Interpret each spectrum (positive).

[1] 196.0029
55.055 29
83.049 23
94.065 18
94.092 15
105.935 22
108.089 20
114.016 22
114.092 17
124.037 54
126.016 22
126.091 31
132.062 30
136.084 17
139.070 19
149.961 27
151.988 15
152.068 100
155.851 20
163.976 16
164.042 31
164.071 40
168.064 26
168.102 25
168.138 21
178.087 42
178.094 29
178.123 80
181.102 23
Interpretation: Reads as iron adduct ion (FeC4H12O5+). This scan alone may not settle the call. Observed at 819 s.

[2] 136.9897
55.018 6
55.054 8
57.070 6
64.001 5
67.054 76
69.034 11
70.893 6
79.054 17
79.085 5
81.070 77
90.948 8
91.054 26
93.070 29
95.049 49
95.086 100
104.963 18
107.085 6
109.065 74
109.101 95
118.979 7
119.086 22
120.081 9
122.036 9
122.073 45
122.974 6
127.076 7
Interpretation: Reads as iron adduct ion (FeC2H9O3+). This scan alone may not settle the call. Observed at 820 s.

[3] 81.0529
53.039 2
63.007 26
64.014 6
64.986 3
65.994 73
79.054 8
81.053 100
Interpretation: Best ion formula, uncertain: C5H6N+. What was isolated is the M+1 isotope of that ion. Observed at 820 s.

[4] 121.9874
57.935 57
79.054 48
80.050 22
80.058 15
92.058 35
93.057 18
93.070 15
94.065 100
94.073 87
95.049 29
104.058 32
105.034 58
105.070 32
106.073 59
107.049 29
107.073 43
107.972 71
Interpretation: No annotation. Observed at 822 s.

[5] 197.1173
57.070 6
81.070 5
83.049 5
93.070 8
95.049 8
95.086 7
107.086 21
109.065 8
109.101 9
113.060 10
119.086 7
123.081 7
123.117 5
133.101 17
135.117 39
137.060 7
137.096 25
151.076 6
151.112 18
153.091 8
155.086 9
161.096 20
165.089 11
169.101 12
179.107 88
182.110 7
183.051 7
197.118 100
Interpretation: Likely Loliolide, CC1(C)CC(O)CC2(C)OC(=O)C=C12 (C11H16O3, [M+H]+). Class: Benzofurans. Observed at 823 s.
Structure candidates for C11H16O3 [M+H]+, most likely first: 0.81 Loliolide, CC1(C)CC(O)CC2(C)OC(=O)C=C12; 0.19 other
Peaks: 57.070 = C4H9+; 81.070 = C6H9+; 83.049 = C5H7O+; 93.070 = C7H9+; 95.049 = C6H7O+; 95.086 = C7H11+; 107.086 = C8H11+ (loss of C3H6O3); 109.065 = C7H9O+ (loss of C4H8O2); 109.101 = C8H13+ (loss of C3H4O3); 113.060 = C6H9O2+ (loss of C5H8O); 119.086 = C9H11+ (loss of C2H6O3); 123.081 = C8H11O+ (loss of C3H6O2); 123.117 = C9H15+ (loss of C2H2O3); 133.101 = C10H13+ (loss of CH2O2 + H2O); 135.117 = C10H15+ (loss of CH2O3); 137.060 = C8H9O2+ (loss of C3H8O); 137.096 = C9H13O+ (loss of C2H4O2); 151.076 = C9H11O2+ (loss of C2H6O); 151.112 = C10H15O+ (loss of CH2O2); 153.091 = C9H13O2+ (loss of C2H4O); 161.096 = C11H13O+ (loss of 2 H2O); 179.107 = C11H15O2+ (loss of H2O); 197.118 = C11H17O3+ precursor

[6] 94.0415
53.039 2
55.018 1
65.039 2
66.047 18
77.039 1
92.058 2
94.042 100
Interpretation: Precursor loses CO to 66.047. Fragments with one fitting formula: 65.039 C5H5+, 53.039 C4H5+. Observed at 823 s.

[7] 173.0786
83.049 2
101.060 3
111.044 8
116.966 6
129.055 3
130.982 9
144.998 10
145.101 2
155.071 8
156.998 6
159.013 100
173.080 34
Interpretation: Best ion formula, uncertain: C6H14NaO4+. Another ion of the same compound would help confirm this. Much of the strong signal is not assigned to this ion. Observed at 823 s.

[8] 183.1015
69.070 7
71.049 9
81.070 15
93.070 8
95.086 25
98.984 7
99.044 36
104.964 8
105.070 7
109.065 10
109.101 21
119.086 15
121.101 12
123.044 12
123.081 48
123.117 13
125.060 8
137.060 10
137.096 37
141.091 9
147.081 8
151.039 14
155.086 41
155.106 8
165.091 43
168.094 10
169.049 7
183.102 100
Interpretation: Precursor loses H2O to 165.091, CH2O2 to 137.096, C2H4O2 to 123.081, C2H2O3 to 109.101. Fragments with one fitting formula: 141.091 C8H13O2+, 137.096 C9H13O+, 125.060 C7H9O2+, 123.117 C9H15+, 123.081 C8H11O+, 123.044 C7H7O2+, 121.101 C9H13+, 119.086 C9H11+, 109.101 C8H13+, 109.065 C7H9O+, 105.070 C8H9+, 99.044 C5H7O2+, 95.086 C7H11+, 93.070 C7H9+, 81.070 C6H9+, 71.049 C4H7O+, 69.070 C5H9+. Observed at 825 s.

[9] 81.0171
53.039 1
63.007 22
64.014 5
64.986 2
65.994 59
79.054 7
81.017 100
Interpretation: Precursor loses H2O to 63.007. Observed at 828 s.

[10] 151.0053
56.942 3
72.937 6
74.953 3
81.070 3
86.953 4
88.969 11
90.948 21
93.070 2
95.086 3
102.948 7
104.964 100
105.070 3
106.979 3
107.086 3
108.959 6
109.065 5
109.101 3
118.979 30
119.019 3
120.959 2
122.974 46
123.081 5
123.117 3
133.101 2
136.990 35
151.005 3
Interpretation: Reads as inorganic or metal-containing ion. Observed at 829 s.

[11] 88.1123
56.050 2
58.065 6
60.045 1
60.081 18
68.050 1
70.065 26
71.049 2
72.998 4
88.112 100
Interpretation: Likely formula C5H13N ([M+H]+, ion C5H14N+). Observed at 829 s.

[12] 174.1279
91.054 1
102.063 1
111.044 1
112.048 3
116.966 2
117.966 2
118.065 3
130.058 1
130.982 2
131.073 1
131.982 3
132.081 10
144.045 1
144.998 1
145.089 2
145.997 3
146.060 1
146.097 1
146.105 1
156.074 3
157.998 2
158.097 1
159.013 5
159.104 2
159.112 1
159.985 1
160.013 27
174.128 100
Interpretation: Ion formula C12H16N+; adduct and structure open. This scan alone may not settle the call. Observed at 829 s.

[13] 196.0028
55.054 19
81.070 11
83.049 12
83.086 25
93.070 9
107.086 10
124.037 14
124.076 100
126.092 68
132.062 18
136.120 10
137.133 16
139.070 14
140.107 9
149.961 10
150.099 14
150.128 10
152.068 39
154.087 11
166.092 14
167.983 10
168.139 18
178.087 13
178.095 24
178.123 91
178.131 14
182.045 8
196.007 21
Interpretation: Reads as iron adduct ion (FeC4H12O5+). This scan alone may not settle the call. Observed at 830 s.

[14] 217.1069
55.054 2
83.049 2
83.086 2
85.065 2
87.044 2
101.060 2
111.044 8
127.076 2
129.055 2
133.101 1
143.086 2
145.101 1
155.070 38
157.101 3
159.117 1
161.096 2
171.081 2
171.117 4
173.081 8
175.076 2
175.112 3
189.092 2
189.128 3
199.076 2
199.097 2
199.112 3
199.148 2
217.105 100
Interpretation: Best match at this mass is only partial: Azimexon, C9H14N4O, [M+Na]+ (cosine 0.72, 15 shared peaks). Candidate ion formulas, none certain: C10H17O5+ (58% of fragment height). If right, neutral C10H16O5, [M+H]+. If C10H17O5+: fragment formulas: 199.097 C10H15O4+, 173.081 C8H13O4+, 155.070 C8H11O3+, 129.055 C6H9O3+, 127.076 C7H11O2+, 111.044 C6H7O2+, 101.060 C5H9O2+, 87.044 C4H7O2+, 85.065 C5H9O+, 83.086 C6H11+, 83.049 C5H7O+, 55.054 C4H7+. Observed at 830 s.

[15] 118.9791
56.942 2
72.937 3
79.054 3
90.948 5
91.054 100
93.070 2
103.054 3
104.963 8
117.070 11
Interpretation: Unknown. Observed at 832 s.

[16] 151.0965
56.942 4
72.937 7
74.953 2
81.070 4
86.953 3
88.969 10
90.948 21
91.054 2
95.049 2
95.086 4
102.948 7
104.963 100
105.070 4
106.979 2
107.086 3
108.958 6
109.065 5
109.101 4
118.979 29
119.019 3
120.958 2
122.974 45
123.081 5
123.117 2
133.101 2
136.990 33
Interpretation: Likely formula C6H14O4 ([M+H]+, ion C6H15O4+). Much of the strong signal is not assigned to this ion. Observed at 833 s.

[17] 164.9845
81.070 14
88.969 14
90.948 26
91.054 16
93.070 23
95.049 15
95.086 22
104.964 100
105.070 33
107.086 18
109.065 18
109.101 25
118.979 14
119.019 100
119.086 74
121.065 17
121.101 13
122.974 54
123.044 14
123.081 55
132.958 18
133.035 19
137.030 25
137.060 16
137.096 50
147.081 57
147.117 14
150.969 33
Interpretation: Reads as iron adduct ion (FeC3H9O4+). This scan alone may not settle the call. Observed at 833 s.

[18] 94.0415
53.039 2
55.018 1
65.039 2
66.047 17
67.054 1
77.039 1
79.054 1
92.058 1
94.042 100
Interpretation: Precursor loses CO to 66.047. Fragments with one fitting formula: 77.039 C6H5+, 65.039 C5H5+, 53.039 C4H5+. Observed at 834 s.

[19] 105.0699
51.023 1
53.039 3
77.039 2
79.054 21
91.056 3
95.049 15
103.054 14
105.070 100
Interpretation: Ion formula C8H9+; adduct and structure open. Observed at 836 s.

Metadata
Mass spectrometer: Q Exactive HF
Run details: extract: solid-phase extraction (HLB disk), acetonitrile/water 10:90; setting: river, Luxembourg monitoring; material: river surface water; method: LC-HRMS Q Exactive HF, positive mode
Data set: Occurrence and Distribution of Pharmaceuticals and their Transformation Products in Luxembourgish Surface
